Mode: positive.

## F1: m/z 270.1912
**strong** 253.1280, 207.1224 [C9H19O5+ loss of C2H9NO], 175.0963 [C8H15O4+ loss of C3H13NO2], 133.0857 [C6H13O3+ loss of C5H15NO3], 103.0390 [C4H7O3+ loss of C7H21NO3], 95.0855 [C7H11+ loss of C4H17NO6], 89.0596 [C4H9O2+ loss of C7H19NO4], 87.0440 [C4H7O2+ loss of C7H21NO4]
**medium** 251.2003, 239.1488 [C10H23O6+ loss of CH5N], 235.1160, 225.1329 [C9H21O6+ loss of C2H7N], 131.0703 [C6H11O3+ loss of C5H17NO3], 121.0860 [C5H13O3+ loss of C6H15NO3], 109.1013 [C8H13+ loss of C3H15NO6], 107.0853 [C8H11+ loss of C3H17NO6], 101.0596 [C5H9O2+ loss of C6H19NO4], 95.0491 [C6H7O+ loss of C5H21NO5], 81.0701 [C6H9+ loss of C5H19NO6], 70.0651, 57.0702 [C4H9+], 57.0337 [C3H5O+]
Result: Best ion formula, uncertain: C11H28NO6+. This ion alone may not settle the call. (p = 0.62). Retention 0.5 min.

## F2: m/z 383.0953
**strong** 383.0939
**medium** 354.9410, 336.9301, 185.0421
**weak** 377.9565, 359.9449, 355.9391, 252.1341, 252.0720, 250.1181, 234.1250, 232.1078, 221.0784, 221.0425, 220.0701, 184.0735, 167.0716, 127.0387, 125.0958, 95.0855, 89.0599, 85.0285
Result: Ion formula C15H20NaO10+; adduct and structure open. This scan alone may not settle the call. Retention 0.7 min.

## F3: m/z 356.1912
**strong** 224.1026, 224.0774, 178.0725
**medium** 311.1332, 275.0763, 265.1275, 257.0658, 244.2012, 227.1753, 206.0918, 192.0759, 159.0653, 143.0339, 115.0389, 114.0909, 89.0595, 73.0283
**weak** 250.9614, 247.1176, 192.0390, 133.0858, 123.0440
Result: Best ion formula, uncertain: C14H30NO9+. This scan alone may not settle the call. Retention 0.5 min.

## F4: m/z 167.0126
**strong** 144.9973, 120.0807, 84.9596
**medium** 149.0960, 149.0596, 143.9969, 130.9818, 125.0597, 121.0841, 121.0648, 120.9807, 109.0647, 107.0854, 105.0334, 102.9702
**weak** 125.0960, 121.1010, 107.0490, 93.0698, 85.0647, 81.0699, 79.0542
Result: Likely inorganic or metal-containing ion. This scan alone may not settle the call. (p = 0.78). Retention 0.6 min.

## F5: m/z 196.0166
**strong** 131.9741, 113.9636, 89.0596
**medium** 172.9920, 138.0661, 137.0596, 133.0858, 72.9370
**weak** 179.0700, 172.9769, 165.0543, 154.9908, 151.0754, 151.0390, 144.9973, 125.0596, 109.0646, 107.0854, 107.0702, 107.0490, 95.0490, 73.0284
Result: Likely metal adduct ion. (p = 0.68). Retention 0.6 min.

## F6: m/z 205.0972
**strong** 188.0705 [C11H10NO2+ loss of NH3], 146.0599 [C9H8NO+ loss of C2H5NO]
**medium** 169.0859, 141.0908, 60.0446 [C2H6NO+ loss of C9H7NO]
**weak** 189.0744, 187.0963, 163.1114, 163.0744 [C10H11O2+ loss of CH2N2], 159.0910 [C10H11N2+ tryptophan immonium], 151.0756 [C9H11O2+ loss of C2H2N2], 150.0660, 149.0233, 146.9612, 144.0808 [C10H10N+ loss of CH3NO2], 127.0752 [C7H11O2+ loss of C4H2N2], 124.0390 [C6H6NO2+ loss of C5H7N], 109.0648 [C7H9O+ loss of C4H4N2O], 99.0440 [C5H7O2+ loss of C6H6N2], 97.0283 [C5H5O2+ loss of C6H8N2], 81.0698 [C6H9+ loss of C5H4N2O2], 76.0757
Result: Likely Tryptophan, NC(Cc1c[nH]c2ccccc12)C(=O)O (C11H12N2O2, [M+H]+). (p = 0.78). Retention 0.6 min.
Chance of each structure for C11H12N2O2 [M+H]+: Tryptophan, NC(Cc1c[nH]c2ccccc12)C(=O)O 78% | 2-(1H-indol-3-ylmethylamino)acetic acid, O=C(O)CNCc1c[nH]c2ccccc12 12% | not listed 10%

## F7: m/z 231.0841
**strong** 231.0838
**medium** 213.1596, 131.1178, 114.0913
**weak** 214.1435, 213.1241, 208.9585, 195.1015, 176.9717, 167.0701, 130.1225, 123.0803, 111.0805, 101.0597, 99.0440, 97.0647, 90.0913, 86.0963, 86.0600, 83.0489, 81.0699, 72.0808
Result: Small ions: 101.0597 C5H9O2+, 86.0600 C4H8NO+, 83.0489 C5H7O+, 81.0699 C6H9+, 72.0808 C4H10N+. Retention 0.5 min.

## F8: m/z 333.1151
**strong** 333.1151 [precursor]
**medium** 149.0596 [C9H9O2+ loss of C3H13NaO7], 137.0596 [C8H9O2+ loss of C4H13NaO7]
**weak** 245.0629 [C8H14NaO7+ loss of C4H8O2], 243.1198 [C10H20NaO5+ loss of C2H2O4], 227.0517 [C8H12NaO6+ loss of C4H10O3], 220.0048, 217.1047 [C8H18NaO5+ loss of C4H4O4], 216.0874, 199.0576 [C7H12NaO5+ loss of C5H10O4], 171.0644, 167.0700 [C9H11O3+ loss of C3H11NaO6], 150.0632, 139.0388 [C7H7O3+ loss of C5H15NaO6], 129.0521 [C4H10NaO3+], 123.0438 [C7H7O2+], 105.0332 [C7H5O+], 100.1119, 89.0596 [C4H9O2+], 86.0963, 85.0283 [C4H5O2+], 70.0652
Result: Best ion formula, uncertain: C12H22NaO9+. (p = 0.81). Retention 0.5 min.
Chance of each structure for C12H22O9 [M+Na]+: bis[2-(2-hydroxyethoxy)ethyl] 2-hydroxybutanedioate, O=C(CC(O)C(=O)OCCOCCO)OCCOCCO 35% | not listed 65%

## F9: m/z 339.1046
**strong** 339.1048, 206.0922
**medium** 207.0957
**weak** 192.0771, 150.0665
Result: Best ion formula, uncertain: C14H20NaO8+. This ion alone may not settle the call. Retention 0.5 min.

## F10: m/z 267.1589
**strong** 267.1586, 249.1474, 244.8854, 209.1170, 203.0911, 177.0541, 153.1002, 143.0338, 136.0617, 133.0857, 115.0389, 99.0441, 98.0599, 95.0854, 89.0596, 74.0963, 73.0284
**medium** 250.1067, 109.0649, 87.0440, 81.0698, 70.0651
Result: Precursor loses H2O to 249.1474. Small ions: 143.0338 C6H7O4+, 133.0857 C6H13O3+, 115.0389 C5H7O3+, 109.0649 C7H9O+, 99.0441 C5H7O2+, 95.0854 C7H11+, 89.0596 C4H9O2+, 87.0440 C4H7O2+, 81.0698 C6H9+, 74.0963 C4H12N+, 73.0284 C3H5O2+, 70.0651 C4H8N+. Possible markers: 133.0857 (polyethylene glycol unit), 89.0596 (polyethylene glycol unit), 70.0651 (proline immonium). Retention 0.5 min.

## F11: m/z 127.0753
**strong** 127.0751 [precursor], 109.0283, 99.0803 [C6H11O+ loss of CO], 85.0283 [C4H5O2+ loss of C3H6], 83.0490 [C5H7O+ loss of C2H4O], 81.0698 [C6H9+ loss of CH2O2]
**medium** 109.0647 [C7H9O+ loss of H2O], 100.0755, 99.0440 [C5H7O2+ loss of C2H4], 85.0647 [C5H9O+ loss of C2H2O], 82.0651, 81.0334 [C5H5O+ loss of C2H6O], 79.0542 [C6H7+ loss of CH4O2], 71.0491 [C4H7O+ loss of C3H4O], 55.0181 [C3H3O+ loss of C4H8O]
**weak** 109.1011, 84.0443, 69.0334 [C4H5O+ loss of C3H6O], 67.0543 [C5H7+ loss of C2H4O2], 57.0337 [C3H5O+ loss of C4H6O], 55.0545 [C4H7+ loss of C3H4O2], 53.0389 [C4H5+ loss of C3H6O2]
Result: Ion C7H11O2+, likely [M+H]+ of C7H10O2; structure open. (p = 0.94). Retention 0.7 min.
Chance of each structure for C7H10O2 [M+H]+: CC1CC(C)C(=O)C1=O 13% | 2-oxohept-3-enal, CCCC=CC(=O)C=O 7% | 4-propyl-2H-furan-5-one, CCCC1=CCOC1=O 6% | 6-hydroxy-2-methylhexa-2,4-dienal, CC(C=O)=CC=CCO 4% | not listed 70%

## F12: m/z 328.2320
**strong** 283.1748 [C12H27O7+ loss of C2H7N], 159.0650 [C7H11O4+ loss of C7H23NO3], 133.0858 [C6H13O3+ loss of C8H21NO4], 89.0596 [C4H9O2+]
**medium** 282.8831, 265.1266, 264.8723, 177.1117 [C8H17O4+ loss of C6H17NO3], 115.0388 [C5H7O3+], 103.0391 [C4H7O3+]
**weak** 328.2353 [precursor], 311.1326, 293.1229, 284.1790, 247.1168, 227.1747, 185.0811, 177.0754 [C7H13O5+ loss of C7H21NO2], 143.0335 [C6H7O4+ loss of C8H27NO3], 107.0702 [C4H11O3+], 73.0284 [C3H5O2+], 71.0128 [C3H3O2+]
Result: Ion C14H34NO7+, likely [M+NH4]+ of C14H30O7; structure open. This scan alone may not settle the call. (p = 0.75). Retention 0.7 min.
Chance of each structure for C14H30O7 [M+NH4]+: CCOCCOCCOCCOCCOCCOCCO 27% | CCC(O)COCCOCCOCCOCCOCCO 3% | not listed 70%

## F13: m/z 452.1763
**strong** 271.1187
**medium** 291.0854 [C15H15O6+ loss of C3H15NO6], 272.1222, 165.0545 [C9H9O3+], 141.0544 [C7H9O3+], 139.0388 [C7H7O3+], 133.0494 [C5H9O4+], 123.0440 [C7H7O2+], 115.0388 [C5H7O3+], 97.0284 [C5H5O2+], 85.0283 [C4H5O2+], 73.0284 [C3H5O2+]
**weak** 452.1791 [precursor], 428.9964, 320.1357, 289.1295, 207.0656 [C11H11O4+], 145.0495 [C6H9O4+], 127.0392 [C6H7O3+], 109.0284 [C6H5O2+], 69.0335 [C4H5O+], 57.0338 [C3H5O+]
Result: Best ion formula, uncertain: C18H30NO12+. (p = 0.87). Retention 0.5 min.

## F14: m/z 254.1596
**strong** 209.1012 [C8H17O6+ loss of C2H7N], 103.0389 [C4H7O3+ loss of C6H17NO3], 89.0596 [C4H9O2+ loss of C6H15NO4], 87.0440 [C4H7O2+ loss of C6H17NO4]
**medium** 237.0747, 236.0901, 231.0316, 208.0960, 196.0966, 163.0966 [C7H15O4+ loss of C3H9NO2], 162.0914, 133.0859 [C6H13O3+ loss of C4H11NO3], 131.0702 [C6H11O3+ loss of C4H13NO3], 121.0857 [C5H13O3+ loss of C5H11NO3], 109.1010 [C8H13+ loss of C2H11NO6], 109.0647 [C7H9O+ loss of C3H15NO5], 99.0439 [C5H7O2+ loss of C5H17NO4], 95.0854 [C7H11+ loss of C3H13NO6], 83.0854 [C6H11+ loss of C4H13NO6], 81.0697 [C6H9+ loss of C4H15NO6], 70.0651, 69.0699 [C5H9+ loss of C5H15NO6]
Result: Ion C10H24NO6+, likely [M+NH4]+ of C10H20O6; structure open. (p = 0.88). Retention 0.5 min.

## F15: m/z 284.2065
**strong** 239.1486 [C10H23O6+ loss of C2H7N], 89.0596 [C4H9O2+ loss of C8H21NO4]
**medium** 133.0858 [C6H13O3+ loss of C6H17NO3]
**weak** 284.2079 [precursor], 253.0860, 240.1520, 195.1227, 177.1120, 151.0964, 59.0606
Result: [M+NH4]+ of C12H26O6; best candidate, uncertain: 3,6,9,12,15-Pentaoxaheptadecan-1-ol, CCOCCOCCOCCOCCOCCO. (p = 0.54). Retention 0.6 min.
Chance of each structure for C12H26O6 [M+NH4]+: 3,6,9,12,15-Pentaoxaheptadecan-1-ol, CCOCCOCCOCCOCCOCCO 54% | not listed 46%

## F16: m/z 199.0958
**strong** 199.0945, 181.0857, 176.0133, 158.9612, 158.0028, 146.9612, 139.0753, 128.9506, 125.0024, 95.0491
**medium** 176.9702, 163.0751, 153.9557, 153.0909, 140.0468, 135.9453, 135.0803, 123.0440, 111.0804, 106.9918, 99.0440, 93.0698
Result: Precursor loses H2O to 181.0857, CH2O2 to 153.0909, C2H4O2 to 139.0753, CH2O2 + H2O to 135.0803. Small ions: 135.0803 C9H11O+, 123.0440 C7H7O2+, 111.0804 C7H11O+, 99.0440 C5H7O2+, 95.0491 C6H7O+, 93.0698 C7H9+. Retention 0.6 min.

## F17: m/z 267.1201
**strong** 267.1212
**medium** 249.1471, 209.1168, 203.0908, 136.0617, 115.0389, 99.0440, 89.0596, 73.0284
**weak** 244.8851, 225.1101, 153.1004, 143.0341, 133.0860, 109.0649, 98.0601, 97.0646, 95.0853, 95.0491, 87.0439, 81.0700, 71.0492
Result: Precursor loses C2H2O to 225.1101. Small ions: 143.0341 C6H7O4+, 136.0617 C5H6N5+, 133.0860 C6H13O3+, 115.0389 C5H7O3+, 109.0649 C7H9O+, 99.0440 C5H7O2+, 98.0601 C5H8NO+, 97.0646 C6H9O+, 95.0853 C7H11+, 95.0491 C6H7O+, 89.0596 C4H9O2+, 87.0439 C4H7O2+, 81.0700 C6H9+, 73.0284 C3H5O2+, 71.0492 C4H7O+. Possible markers: 136.0617 (protonated adenine), 133.0860 (polyethylene glycol unit), 89.0596 (polyethylene glycol unit). Retention 0.6 min.

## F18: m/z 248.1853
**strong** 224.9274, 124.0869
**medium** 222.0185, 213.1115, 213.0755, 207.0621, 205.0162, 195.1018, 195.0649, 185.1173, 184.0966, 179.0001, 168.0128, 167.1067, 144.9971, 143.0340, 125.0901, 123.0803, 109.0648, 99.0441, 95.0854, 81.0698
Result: Best ion formula, uncertain: C12H26NO4+. This scan alone may not settle the call. Much of the strong signal is not assigned to this ion. Retention 0.6 min.

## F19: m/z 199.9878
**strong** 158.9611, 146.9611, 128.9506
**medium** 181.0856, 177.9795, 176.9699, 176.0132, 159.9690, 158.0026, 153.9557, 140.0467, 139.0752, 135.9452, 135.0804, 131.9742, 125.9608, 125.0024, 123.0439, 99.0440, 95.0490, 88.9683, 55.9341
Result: Reads as iron adduct ion (FeC5H8N2O3+). (p = 0.94). Retention 0.7 min.

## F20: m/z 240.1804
**strong** 195.1226 [C8H19O5+ loss of C2H7N], 89.0596 [C4H9O2+ loss of C6H17NO3]
**medium** 133.0858
**weak** 196.1255, 177.1120 [C8H17O4+ loss of C2H9NO], 159.0650, 151.0963 [C6H15O4+ (piece *OCCOCCOCCO)], 107.0701 [C4H11O3+ (piece *OCCOCCO)], 90.0629
Result: Likely 3,6,9,12-Tetraoxatetradecan-1-ol, CCOCCOCCOCCOCCO (C10H22O5, [M+NH4]+). Class: Organooxygen compounds. (p = 0.73). Retention 0.5 min.
Chance of each structure for C10H22O5 [M+NH4]+: 3,6,9,12-Tetraoxatetradecan-1-ol, CCOCCOCCOCCOCCO 73% | not listed 27%

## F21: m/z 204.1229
**strong** 188.0704, 169.0859 [C9H13O3+ loss of H2O + NH3], 146.0600, 141.0908 [C8H13O2+ loss of CH5NO2], 60.0446
**medium** 187.0966 [C9H15O4+ loss of NH3], 151.0752 [C9H11O2+ loss of 2 H2O + NH3], 146.9615, 139.0754 [C8H11O2+ loss of CH7NO2], 132.1017, 127.0752 [C7H11O2+ loss of C2H7NO2], 126.0547, 125.0959, 123.0802 [C8H11O+ loss of CH7NO3], 121.0646 [C8H9O+ loss of CH9NO3], 114.0913, 114.0550, 109.0647 [C7H9O+ loss of C2H9NO3], 99.0440 [C5H7O2+ loss of C4H11NO2], 97.0283 [C5H5O2+ loss of C4H13NO2], 86.0964, 81.0698 [C6H9+ loss of C3H9NO4]
Result: Ion formula C9H18NO4+; adduct and structure open. (p = 0.99). Retention 0.5 min.

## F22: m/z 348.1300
**strong** 348.1298 [precursor], 216.0879 [C10H10N5O+ loss of C5H8O4]
**medium** 303.1088 [C14H15N4O4+ loss of CH3NO], 151.0752 [C9H11O2+ loss of C6H7N5O3]
**weak** 304.1117, 277.0929, 259.0830 [C12H11N4O3+ loss of C3H7NO2], 217.0909, 214.0615 [C11H8N3O2+ loss of C4H10N2O3], 203.0926 [C10H11N4O+ loss of C5H7NO4], 188.0820, 185.0807, 176.0819 [C9H10N3O+ loss of C6H8N2O4], 169.0853, 167.0703, 113.0598 [C6H9O2+], 86.0963, 85.0284
Result: Ion C15H18N5O5+, likely [M+H]+ of C15H17N5O5; structure open. (p = 0.77). Retention 0.5 min.
Chance of each structure for C15H17N5O5 [M+H]+: Kinetin Riboside, OCC1OC(n2cnc3c(NCc4ccco4)ncnc32)C(O)C1O 20% | not listed 80%

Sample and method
Source given for the study: built environment
Mass spectrometer: Q Exactive
Sample: material: linoleum surface swab; method: C18 positive ESI Q Exactive Plus; setting: office building; surface location: floor_addIfOfficeOrLab; extract: 50% ethanol
Dataset: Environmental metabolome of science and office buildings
